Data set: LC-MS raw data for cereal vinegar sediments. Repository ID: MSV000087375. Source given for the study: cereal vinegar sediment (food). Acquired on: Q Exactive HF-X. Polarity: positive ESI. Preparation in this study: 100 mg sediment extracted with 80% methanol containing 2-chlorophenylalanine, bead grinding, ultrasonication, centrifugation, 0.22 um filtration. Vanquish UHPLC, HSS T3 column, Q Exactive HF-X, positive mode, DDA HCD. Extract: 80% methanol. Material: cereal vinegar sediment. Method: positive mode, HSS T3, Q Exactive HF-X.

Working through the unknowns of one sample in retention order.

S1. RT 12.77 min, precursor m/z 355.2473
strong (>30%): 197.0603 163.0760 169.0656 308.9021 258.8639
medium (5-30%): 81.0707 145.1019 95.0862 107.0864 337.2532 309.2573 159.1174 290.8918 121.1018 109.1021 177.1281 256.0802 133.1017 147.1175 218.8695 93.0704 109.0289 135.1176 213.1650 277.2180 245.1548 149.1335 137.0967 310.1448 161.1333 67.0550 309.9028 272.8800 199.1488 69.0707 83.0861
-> Fragment formulas: 169.0656 C12H9O+, 163.0760 C10H11O2+, 81.0707 C6H9+. C20H35O5+; most likely C20H34O5 as [M+H]+. No structure assigned. Confidence 0.72.
Possible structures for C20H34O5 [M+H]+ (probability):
0.07 CC1CCC2(CO)C(C(=O)O)=CCCC2C1(C)CCC(CO)CCO
0.04 alprostadil, CCCCCC(O)C=CC1C(O)CC(=O)C1CCCCCCC(=O)O
0.89 other

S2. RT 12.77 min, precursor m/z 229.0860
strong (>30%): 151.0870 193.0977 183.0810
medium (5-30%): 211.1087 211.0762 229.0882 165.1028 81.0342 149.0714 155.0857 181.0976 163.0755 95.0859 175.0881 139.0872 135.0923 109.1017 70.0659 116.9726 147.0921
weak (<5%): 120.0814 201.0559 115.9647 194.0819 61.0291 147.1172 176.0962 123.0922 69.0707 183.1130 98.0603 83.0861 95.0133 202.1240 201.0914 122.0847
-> Ion formula probably C14H13O3+.

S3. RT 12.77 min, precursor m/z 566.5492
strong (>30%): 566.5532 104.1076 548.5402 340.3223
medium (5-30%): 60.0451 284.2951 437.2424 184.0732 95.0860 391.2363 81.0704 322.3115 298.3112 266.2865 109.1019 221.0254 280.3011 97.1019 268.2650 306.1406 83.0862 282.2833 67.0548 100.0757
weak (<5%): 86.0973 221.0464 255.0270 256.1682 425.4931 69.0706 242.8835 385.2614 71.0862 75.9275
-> Probably Cer 36:0;O3, C36H73NO4, as [M+H-H2O]+. Confidence 0.73.

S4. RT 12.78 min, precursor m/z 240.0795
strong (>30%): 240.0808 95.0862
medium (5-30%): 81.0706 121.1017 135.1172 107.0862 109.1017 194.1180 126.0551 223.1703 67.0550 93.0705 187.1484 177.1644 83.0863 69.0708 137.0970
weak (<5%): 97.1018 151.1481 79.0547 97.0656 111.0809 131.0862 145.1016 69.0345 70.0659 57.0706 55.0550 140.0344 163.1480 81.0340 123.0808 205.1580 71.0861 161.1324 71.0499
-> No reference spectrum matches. Tentative formulas, best first: C10H14N3O2S+ (72% of fragment height). Low-mass fragments fit 121.1017 C9H13+, 95.0862 C7H11+, 81.0706 C6H9+.

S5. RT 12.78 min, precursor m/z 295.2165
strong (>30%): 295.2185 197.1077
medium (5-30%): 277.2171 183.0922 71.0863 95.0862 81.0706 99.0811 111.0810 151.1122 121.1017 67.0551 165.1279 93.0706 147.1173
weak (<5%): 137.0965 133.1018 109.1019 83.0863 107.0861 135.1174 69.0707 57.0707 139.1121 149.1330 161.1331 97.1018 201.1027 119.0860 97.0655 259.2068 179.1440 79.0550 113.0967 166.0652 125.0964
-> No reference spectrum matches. No confident formula. Low-mass fragments fit 95.0862 C7H11+, 81.0706 C6H9+, 71.0863 C5H11+.

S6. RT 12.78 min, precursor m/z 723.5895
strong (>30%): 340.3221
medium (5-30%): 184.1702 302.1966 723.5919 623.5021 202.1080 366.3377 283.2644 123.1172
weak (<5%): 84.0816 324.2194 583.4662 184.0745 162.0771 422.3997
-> Main product ions: 623.5021 C36H67N2O6+, 340.3221 C21H42NO2+, 302.1966 C15H28NO5+, 184.1702 C11H22NO+. Ion formula probably C42H79N2O7+. Confidence 0.62.

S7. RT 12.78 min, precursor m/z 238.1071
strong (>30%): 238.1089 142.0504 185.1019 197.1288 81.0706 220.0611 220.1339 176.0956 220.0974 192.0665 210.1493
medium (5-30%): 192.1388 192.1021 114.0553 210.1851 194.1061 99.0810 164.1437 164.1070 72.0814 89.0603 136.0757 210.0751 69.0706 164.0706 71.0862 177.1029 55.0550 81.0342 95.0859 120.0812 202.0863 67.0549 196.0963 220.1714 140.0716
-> Peaks explained: 142.0504 C6H8NO3+, 81.0706 C6H9+. Ion formula probably C12H16NO4+. Confidence 0.82.

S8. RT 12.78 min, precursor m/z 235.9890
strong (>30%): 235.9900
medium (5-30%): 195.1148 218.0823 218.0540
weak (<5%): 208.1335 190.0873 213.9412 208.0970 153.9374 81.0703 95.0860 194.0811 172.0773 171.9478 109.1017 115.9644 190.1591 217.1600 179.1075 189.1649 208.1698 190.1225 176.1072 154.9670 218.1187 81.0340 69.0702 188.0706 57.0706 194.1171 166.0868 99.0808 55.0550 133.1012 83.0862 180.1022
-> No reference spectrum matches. No confident formula.

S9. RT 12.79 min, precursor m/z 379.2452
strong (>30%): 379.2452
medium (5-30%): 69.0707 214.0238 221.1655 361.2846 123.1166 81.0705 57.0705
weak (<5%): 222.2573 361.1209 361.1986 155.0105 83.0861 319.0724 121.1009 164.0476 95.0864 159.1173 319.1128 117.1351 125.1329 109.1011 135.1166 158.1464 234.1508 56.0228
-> Ion formula probably C20H36NaO5+. Another ion of the same compound would help confirm this.

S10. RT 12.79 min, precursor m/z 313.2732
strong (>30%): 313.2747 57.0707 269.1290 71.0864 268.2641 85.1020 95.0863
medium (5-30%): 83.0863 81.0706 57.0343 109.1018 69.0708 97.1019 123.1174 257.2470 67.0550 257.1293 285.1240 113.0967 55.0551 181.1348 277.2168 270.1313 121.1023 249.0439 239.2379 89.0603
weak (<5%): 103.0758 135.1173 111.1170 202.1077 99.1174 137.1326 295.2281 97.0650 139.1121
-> Fragment formulas: 95.0863 C7H11+, 85.1020 C6H13+, 71.0864 C5H11+, 57.0707 C4H9+. Tentatively the lipid MG 16:0 (C19H38O4, [M+H-H2O]+). Confidence 0.69.

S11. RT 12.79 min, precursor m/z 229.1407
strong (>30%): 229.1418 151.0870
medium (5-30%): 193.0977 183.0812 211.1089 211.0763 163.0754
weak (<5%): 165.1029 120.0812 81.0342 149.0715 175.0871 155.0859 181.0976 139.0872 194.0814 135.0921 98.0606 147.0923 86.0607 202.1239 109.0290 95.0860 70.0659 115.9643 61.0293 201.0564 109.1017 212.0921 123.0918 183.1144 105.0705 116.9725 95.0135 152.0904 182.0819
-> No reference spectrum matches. No confident formula.

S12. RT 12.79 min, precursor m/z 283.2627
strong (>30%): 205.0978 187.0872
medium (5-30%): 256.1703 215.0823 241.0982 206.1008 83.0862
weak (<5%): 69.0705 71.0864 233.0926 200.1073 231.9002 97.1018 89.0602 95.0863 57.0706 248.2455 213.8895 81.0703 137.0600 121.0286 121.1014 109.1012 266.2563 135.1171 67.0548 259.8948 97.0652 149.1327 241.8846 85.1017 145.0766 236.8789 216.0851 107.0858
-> Fragments: 97.1018 C7H13+, 95.0863 C7H11+, 83.0862 C6H11+, 71.0864 C5H11+, 69.0705 C5H9+. Ion formula probably C18H35O2+. Some main peaks are unassigned, so the spectrum may be mixed.

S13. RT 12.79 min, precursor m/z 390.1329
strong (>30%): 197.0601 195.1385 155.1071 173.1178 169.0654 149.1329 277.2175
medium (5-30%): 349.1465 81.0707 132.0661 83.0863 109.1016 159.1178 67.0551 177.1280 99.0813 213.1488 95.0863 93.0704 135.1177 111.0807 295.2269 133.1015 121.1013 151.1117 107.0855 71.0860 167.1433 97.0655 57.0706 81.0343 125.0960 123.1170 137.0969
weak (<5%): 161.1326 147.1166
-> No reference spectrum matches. Tentative formulas, best first: C23H20NO5+ (86% of fragment height); C15H24N3O7S+ (90% of fragment height). Assuming C23H20NO5+: fragments: 197.0601 C13H9O2+, 169.0654 C12H9O+.

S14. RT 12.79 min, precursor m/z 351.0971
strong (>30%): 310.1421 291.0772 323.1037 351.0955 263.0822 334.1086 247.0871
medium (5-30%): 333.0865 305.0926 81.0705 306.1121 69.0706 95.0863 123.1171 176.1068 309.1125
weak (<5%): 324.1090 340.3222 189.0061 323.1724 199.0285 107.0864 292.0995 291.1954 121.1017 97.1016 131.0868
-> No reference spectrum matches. No confident formula. Precursor loses CO to 323.1037, CH2O2 to 305.0926, C2H4O2 to 291.0772. Low-mass fragments fit 95.0863 C7H11+, 81.0705 C6H9+, 69.0706 C5H9+.

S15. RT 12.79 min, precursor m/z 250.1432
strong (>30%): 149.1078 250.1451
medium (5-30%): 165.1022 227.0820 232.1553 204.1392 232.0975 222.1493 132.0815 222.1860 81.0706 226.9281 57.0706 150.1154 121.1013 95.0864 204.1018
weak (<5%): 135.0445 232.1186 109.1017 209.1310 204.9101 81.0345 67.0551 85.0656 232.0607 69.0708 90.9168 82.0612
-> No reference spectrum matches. No confident formula. Low-mass fragments fit 132.0815 C9H10N+, 81.0706 C6H9+, 57.0706 C4H9+.

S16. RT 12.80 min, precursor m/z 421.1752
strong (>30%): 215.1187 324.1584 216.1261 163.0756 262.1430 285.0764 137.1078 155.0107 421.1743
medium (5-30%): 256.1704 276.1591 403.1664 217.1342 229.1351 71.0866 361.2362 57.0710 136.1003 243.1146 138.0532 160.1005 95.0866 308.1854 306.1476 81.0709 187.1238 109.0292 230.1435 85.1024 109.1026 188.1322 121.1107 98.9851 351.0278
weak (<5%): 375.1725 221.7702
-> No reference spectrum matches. No confident formula. Precursor loses H2O to 403.1664. Low-mass fragments fit 137.1078 C8H13N2+, 109.0292 C6H5O2+, 95.0866 C7H11+.
